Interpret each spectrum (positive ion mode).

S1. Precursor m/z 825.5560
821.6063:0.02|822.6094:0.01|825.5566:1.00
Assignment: Best ion formula, uncertain: C40H82NaO15+. Another ion of the same compound would help confirm this. It comes off at 6.4 min.

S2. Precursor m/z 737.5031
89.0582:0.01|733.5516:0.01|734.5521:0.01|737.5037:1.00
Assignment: Best ion formula, uncertain: C36H74NaO13+. This scan alone may not settle the call. It comes off at 6.4 min.

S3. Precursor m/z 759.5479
85.1002:0.04 (C6H13+)|87.0433:0.04 (C4H7O2+)|89.0581:0.41|99.1156:0.05|113.1314:0.05 (C8H17+)|117.0908:0.06 (C6H13O2+)|131.0701:0.06 (C6H11O3+)|133.0855:0.53 (C6H13O3+)|134.0866:0.03|161.1171:0.04 (C8H17O3+)|169.1959:0.07|177.1120:0.29 (C8H17O4+)|213.2196:0.05|221.1375:0.14 (C10H21O5+)|257.2474:0.21 (C16H33O2+)|258.2546:0.04|265.1632:0.10 (C12H25O6+)|301.2738:0.17 (C18H37O3+)|302.2751:0.05|309.1928:0.06|353.2182:0.06|397.2458:0.06|399.2469:0.04|441.2705:0.04 (C20H41O10+)|485.2987:0.04|591.3511:0.06|715.5150:0.04|759.5469:1.00 (C38H79O14+ precursor)
Assignment: [M+H]+ of C38H78O14; a weak lead is CCCCCCCCCCCCOCCOCCOCCOCCOCCOCCOCCOCCOCCOCCOCCOCCOCCO or something close to it. Likely class: Organooxygen compounds. It comes off at 6.4 min.
Candidates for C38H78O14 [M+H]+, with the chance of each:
- CCCCCCCCCCCCOCCOCCOCCOCCOCCOCCOCCOCCOCCOCCOCCOCCOCCO (0.38)
- none of these (0.62)

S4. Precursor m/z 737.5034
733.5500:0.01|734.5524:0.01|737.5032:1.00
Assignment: Best ion formula, uncertain: C36H74NaO13+. This scan alone may not settle the call. It comes off at 6.4 min.

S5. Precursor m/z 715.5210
85.0995:0.08|87.0423:0.04|89.0579:0.43|99.1154:0.03|113.1315:0.03 (C8H17+)|117.0898:0.07 (C6H13O2+)|133.0850:0.52 (C6H13O3+)|161.1164:0.05 (C8H17O3+)|169.1941:0.06 (C12H25+)|175.0966:0.03 (C8H15O4+)|177.1126:0.33 (C8H17O4+)|213.2231:0.09|221.1382:0.11 (C10H21O5+)|257.2487:0.17|258.2489:0.04|265.1657:0.08|266.1680:0.03|301.2741:0.16 (C18H37O3+)|302.2776:0.04|309.1871:0.08|353.2137:0.06|377.2390:0.02|397.2406:0.04|441.2675:0.03 (C20H41O10+)|455.3706:0.03|547.3315:0.09 (C24H51O13+)|548.3411:0.03|715.5214:1.00 (C36H75O13+ precursor)
Assignment: Ion C36H75O13+, likely [M+H]+ of C36H74O13; structure open. This scan alone may not settle the call. It comes off at 6.4 min.
Candidates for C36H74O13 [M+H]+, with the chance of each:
- CCCCCCCCCCCCOCCOCCOCCOCCOCCOCCOCCOCCOCCOCCOCCOCCO (0.39)
- CCCCCCCCCCCCOCCCOCOCCOCCOCCOCCOCCOCCOCCOCCOCCOCCO (0.04)
- CCCCCCCCOCCOCCOCCOCCOCCOCCOCCOCCOCCOCCOCCOCCOCCCC (0.03)
- none of these (0.54)

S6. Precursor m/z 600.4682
85.0984:0.03|87.0431:0.01|89.0577:0.15|103.0385:0.01|117.0891:0.02|133.0853:0.11 (C6H13O3+)|134.0886:0.02|169.1949:0.03 (C12H25+)|177.1110:0.08 (C8H17O4+)|213.2226:0.03|221.1408:0.03|257.2471:0.03 (C16H33O2+)|265.1622:0.02|301.2737:0.04 (C18H37O3+)|309.1923:0.02|311.1987:0.02|415.2545:0.03 (C18H39O10+)|539.4125:0.04 (C28H59O9+)|540.4202:0.02|583.4406:0.42 (C30H63O10+)|584.4445:0.14|585.4455:0.02|600.4676:1.00 (C30H66NO10+ precursor)
Assignment: [M+NH4]+ of C30H62O10; a weak lead is Polidocanol, CCCCCCCCCCCCOCCOCCOCCOCCOCCOCCOCCOCCOCCO or something close to it. Likely class: Organooxygen compounds. It comes off at 6.4 min.
Candidates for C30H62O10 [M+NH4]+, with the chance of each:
- Polidocanol, CCCCCCCCCCCCOCCOCCOCCOCCOCCOCCOCCOCCOCCO (0.56)
- none of these (0.44)

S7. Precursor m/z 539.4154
85.0993:0.18|87.0431:0.05 (C4H7O2+)|89.0578:0.99|90.0606:0.04|99.1157:0.09 (C7H15+)|111.1152:0.04|113.1312:0.07|117.0909:0.06 (C6H13O2+)|127.1483:0.05 (C9H19+)|133.0853:1.00 (C6H13O3+)|134.0879:0.06|169.1940:0.15 (C12H25+)|177.1121:0.57 (C8H17O4+)|178.1140:0.05|213.2214:0.17 (C14H29O+)|221.1386:0.20 (C10H21O5+)|257.2479:0.35 (C16H33O2+)|258.2527:0.06|265.1632:0.06 (C12H25O6+)|283.1766:0.06|301.2748:0.20|327.2022:0.06 (C14H31O8+)|371.2275:0.31 (C16H35O9+)|372.2318:0.04|451.3610:0.05 (C24H51O7+)|457.3500:0.06 (C26H49O6+)|495.3909:0.06|539.4149:0.97 (C28H59O9+ precursor)
Assignment: [M+H]+ of C28H58O9; a weak lead is Octaethylene glycol monododecyl ether, CCCCCCCCCCCCOCCOCCOCCOCCOCCOCCOCCOCCO or something close to it. Likely class: Organooxygen compounds. It comes off at 6.4 min.
Candidates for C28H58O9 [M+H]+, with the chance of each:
- Octaethylene glycol monododecyl ether, CCCCCCCCCCCCOCCOCCOCCOCCOCCOCCOCCOCCO (0.51)
- none of these (0.49)

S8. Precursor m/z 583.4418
85.0997:0.11|87.0426:0.05|89.0577:0.81|90.0619:0.04|99.1155:0.07|117.0912:0.08 (C6H13O2+)|133.0853:0.76 (C6H13O3+)|134.0890:0.05|161.1208:0.04|169.1956:0.14 (C12H25+)|177.1114:0.49 (C8H17O4+)|178.1159:0.04|213.2203:0.19 (C14H29O+)|221.1392:0.20|257.2473:0.28 (C16H33O2+)|258.2508:0.05|265.1653:0.12 (C12H25O6+)|301.2740:0.21 (C18H37O3+)|302.2763:0.06|309.1913:0.08 (C14H29O7+)|311.2006:0.08 (C21H27O2+)|415.2536:0.19 (C18H39O10+)|416.2601:0.05|451.3650:0.04|501.3788:0.07 (C28H53O7+)|539.4127:0.07 (C28H59O9+)|549.3037:0.04|583.4410:1.00 (C30H63O10+ precursor)
Assignment: Composition C30H63O10+; not identified further. It comes off at 6.4 min.

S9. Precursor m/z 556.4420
85.0988:0.04|89.0582:0.25|99.1150:0.02|103.0379:0.03|117.0902:0.03 (C6H13O2+)|133.0851:0.22 (C6H13O3+)|169.1938:0.03 (C12H25+)|177.1121:0.13 (C8H17O4+)|221.1365:0.05|257.2485:0.06|258.2518:0.02|265.1642:0.03 (C12H25O6+)|301.2731:0.05 (C18H37O3+)|311.1927:0.02|371.2265:0.06 (C16H35O9+)|495.3880:0.07 (C26H55O8+)|539.4154:0.66 (C28H59O9+)|540.4187:0.21|541.4149:0.03|554.4001:0.02|556.4419:1.00 (C28H62NO9+ precursor)
Assignment: [M+NH4]+ of C28H58O9; a weak lead is Octaethylene glycol monododecyl ether, CCCCCCCCCCCCOCCOCCOCCOCCOCCOCCOCCOCCO or something close to it. It comes off at 6.4 min.
Candidates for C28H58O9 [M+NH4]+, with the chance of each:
- Octaethylene glycol monododecyl ether, CCCCCCCCCCCCOCCOCCOCCOCCOCCOCCOCCOCCO (0.63)
- none of these (0.37)

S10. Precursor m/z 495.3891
85.0992:0.15|87.0420:0.05|89.0583:1.00|90.0619:0.05|99.1163:0.05 (C7H15+)|111.1157:0.03|113.1319:0.06 (C8H17+)|117.0905:0.07 (C6H13O2+)|133.0852:0.82 (C6H13O3+)|134.0874:0.07|169.1944:0.14 (C12H25+)|177.1124:0.52 (C8H17O4+)|178.1156:0.05|213.2208:0.15 (C14H29O+)|221.1386:0.10 (C10H21O5+)|239.1475:0.05 (C10H23O6+)|257.2485:0.23|265.1656:0.05|283.1743:0.06 (C12H27O7+)|301.2747:0.14|302.2778:0.03|327.2023:0.38 (C14H31O8+)|328.2064:0.06|451.3662:0.05|495.3893:0.79 (C26H55O8+ precursor)
Assignment: Ion C26H55O8+, likely [M+H]+ of C26H54O8; structure open. It comes off at 6.4 min.
Candidates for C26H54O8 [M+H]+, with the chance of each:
- Dodecylheptaglycol, CCCCCCCCCCCCOCCOCCOCCOCCOCCOCCOCCO (0.48)
- none of these (0.52)

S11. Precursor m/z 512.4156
85.0999:0.05|89.0582:0.29|103.0372:0.04|133.0852:0.26 (C6H13O3+)|169.1948:0.03|177.1123:0.18 (C8H17O4+)|213.2212:0.04|221.1403:0.05|257.2475:0.10 (C16H33O2+)|301.2747:0.08|327.2014:0.09 (C14H31O8+)|451.3627:0.08 (C24H51O7+)|495.3891:1.00 (C26H55O8+)|496.3899:0.27|497.3951:0.04|512.4156:0.70 (C26H58NO8+ precursor)
Assignment: [M+NH4]+ of C26H54O8; a weak lead is Dodecylheptaglycol, CCCCCCCCCCCCOCCOCCOCCOCCOCCOCCOCCO or something close to it. It comes off at 6.4 min.
Candidates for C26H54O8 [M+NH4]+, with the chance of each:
- Dodecylheptaglycol, CCCCCCCCCCCCOCCOCCOCCOCCOCCOCCOCCO (0.69)
- none of these (0.31)

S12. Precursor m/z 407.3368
85.0999:0.10|89.0580:0.86|90.0621:0.04|99.1152:0.07|113.1301:0.07|133.0853:0.62|151.0948:0.06|169.1954:0.10 (C12H25+)|177.1127:0.19|195.1252:0.06|213.2225:0.06|221.1384:0.04|239.1494:0.48 (C10H23O6+)|257.2471:0.17 (C16H33O2+)|301.2742:0.08 (C18H37O3+)|363.3120:0.06|407.3364:1.00 (C22H47O6+ precursor)
Assignment: Best ion formula, uncertain: C22H47O6+. This scan alone may not settle the call. It comes off at 6.5 min.
Candidates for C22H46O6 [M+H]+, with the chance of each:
- Laureth-5, CCCCCCCCCCCCOCCOCCOCCOCCOCCO (0.28)
- none of these (0.72)

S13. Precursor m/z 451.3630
85.0994:0.20|87.0413:0.06|89.0577:1.00|90.0615:0.05|99.1149:0.08|111.1145:0.04|113.1314:0.06 (C8H17+)|117.0919:0.06|127.1469:0.07|133.0847:0.94|134.0881:0.05|151.0977:0.04|169.1946:0.11 (C12H25+)|177.1115:0.46|195.1249:0.07|213.2214:0.21 (C14H29O+)|221.1384:0.09|239.1496:0.08 (C10H23O6+)|257.2476:0.29 (C16H33O2+)|265.1582:0.04|283.1741:0.51 (C12H27O7+)|284.1789:0.06|301.2745:0.12 (C18H37O3+)|363.3140:0.03|403.3151:0.05|407.3397:0.07|417.2336:0.07|451.3637:0.95 (C24H51O7+ precursor)
Assignment: Composition C24H51O7+; not identified further. This scan alone may not settle the call. It comes off at 6.5 min.

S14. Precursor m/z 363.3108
85.1003:0.22 (C6H13+)|89.0580:0.96|97.1000:0.03|99.1166:0.11 (C7H15+)|107.0682:0.08|113.1302:0.06|127.1451:0.05|133.0854:0.66|134.0883:0.04|151.0963:0.12 (C6H15O4+)|169.1935:0.07|177.1125:0.32|195.1225:0.83 (C8H19O5+)|196.1259:0.12|213.2225:0.05|257.2468:0.11 (C16H33O2+)|363.3101:1.00 (C20H43O5+ precursor)
Assignment: Composition C20H43O5+; not identified further. It comes off at 6.5 min.

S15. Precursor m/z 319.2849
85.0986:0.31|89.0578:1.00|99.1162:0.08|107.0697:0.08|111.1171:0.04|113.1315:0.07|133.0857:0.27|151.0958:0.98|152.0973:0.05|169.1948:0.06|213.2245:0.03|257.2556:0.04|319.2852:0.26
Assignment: Composition C18H39O4+; not identified further. This scan alone may not settle the call. It comes off at 6.5 min.

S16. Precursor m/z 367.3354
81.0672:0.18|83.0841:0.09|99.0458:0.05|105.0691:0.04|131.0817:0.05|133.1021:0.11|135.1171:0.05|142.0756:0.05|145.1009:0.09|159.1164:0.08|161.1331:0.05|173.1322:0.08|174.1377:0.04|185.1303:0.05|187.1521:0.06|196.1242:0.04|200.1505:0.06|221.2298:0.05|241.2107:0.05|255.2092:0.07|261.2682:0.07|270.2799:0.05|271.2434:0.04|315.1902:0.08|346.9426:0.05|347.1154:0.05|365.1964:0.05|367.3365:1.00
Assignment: Best ion formula, uncertain: C27H43+. This scan alone may not settle the call. It comes off at 6.5 min.

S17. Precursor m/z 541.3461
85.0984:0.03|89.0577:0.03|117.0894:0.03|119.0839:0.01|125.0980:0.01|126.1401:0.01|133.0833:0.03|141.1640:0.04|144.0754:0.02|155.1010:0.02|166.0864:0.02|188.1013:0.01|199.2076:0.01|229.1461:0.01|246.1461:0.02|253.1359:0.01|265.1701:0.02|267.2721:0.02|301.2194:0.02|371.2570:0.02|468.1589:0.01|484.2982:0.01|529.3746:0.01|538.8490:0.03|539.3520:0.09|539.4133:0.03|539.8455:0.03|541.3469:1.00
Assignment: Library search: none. No confident formula. Low-mass fragments fit 166.0864 C9H12NO2+, 141.1640 C10H21+. It comes off at 6.5 min.

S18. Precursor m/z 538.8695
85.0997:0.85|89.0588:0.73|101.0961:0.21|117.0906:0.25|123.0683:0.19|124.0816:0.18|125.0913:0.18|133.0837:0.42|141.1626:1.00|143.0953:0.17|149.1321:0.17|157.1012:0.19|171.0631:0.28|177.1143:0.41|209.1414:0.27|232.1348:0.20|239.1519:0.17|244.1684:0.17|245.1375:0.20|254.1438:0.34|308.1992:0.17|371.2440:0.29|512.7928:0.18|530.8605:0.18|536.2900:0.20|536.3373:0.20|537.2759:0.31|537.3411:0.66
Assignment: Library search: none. No confident formula. Low-mass fragments fit 157.1012 C12H13+, 149.1321 C11H17+, 101.0961 C6H13O+, 89.0588 C4H9O2+. It comes off at 6.5 min.

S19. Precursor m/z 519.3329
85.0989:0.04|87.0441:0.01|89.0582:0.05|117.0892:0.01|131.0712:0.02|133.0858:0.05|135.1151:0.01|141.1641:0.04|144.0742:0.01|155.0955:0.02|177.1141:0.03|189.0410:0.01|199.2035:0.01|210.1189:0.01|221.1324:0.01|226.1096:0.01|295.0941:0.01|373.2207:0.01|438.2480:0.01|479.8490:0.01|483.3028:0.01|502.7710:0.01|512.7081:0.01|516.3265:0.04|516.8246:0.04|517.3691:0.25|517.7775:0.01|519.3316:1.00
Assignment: Best ion formula, uncertain: C30H47O7+. This spectrum alone may not be enough to confirm it. It comes off at 6.5 min.
